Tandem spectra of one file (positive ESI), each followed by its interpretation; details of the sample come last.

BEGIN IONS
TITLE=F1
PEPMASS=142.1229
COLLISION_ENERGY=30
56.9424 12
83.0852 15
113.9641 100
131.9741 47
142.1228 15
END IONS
Composition C8H16NO+; not identified further. Some main peaks are unassigned, so the spectrum may be mixed. The spectrum may be mixed. Eluted at 15.0 min.

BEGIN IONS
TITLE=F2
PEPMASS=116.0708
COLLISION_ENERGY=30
70.0653 100 C4H8N+
116.0707 24 C5H10NO2+ precursor
END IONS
Likely formula C5H9NO2 ([M+H]+, ion C5H10NO2+). Class: Carboxylic acids and derivatives. Estimated probability 0.78. Eluted at 15.0 min.
Ranked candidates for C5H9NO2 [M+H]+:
  Proline, O=C(O)C1CCCN1: 0.36
  other: 0.64

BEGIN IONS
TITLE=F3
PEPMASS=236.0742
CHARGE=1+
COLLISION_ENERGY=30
91.0330 7
103.9598 8
141.0010 15 C6H5O2S+
219.0475 100 C12H11O2S+
END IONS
Tentative composition C12H14NO2S+. Estimated probability 0.54. Eluted at 15.0 min.

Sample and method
Species: Arabidopsis thaliana
Mass spectrometer: Thermo Q Exactive HF hybrid Orbitrap
Method: HILIC amide, positive mode
Material: plant tissue
Title: Arabidopsis Nit1 knockout metabolomics
Accession: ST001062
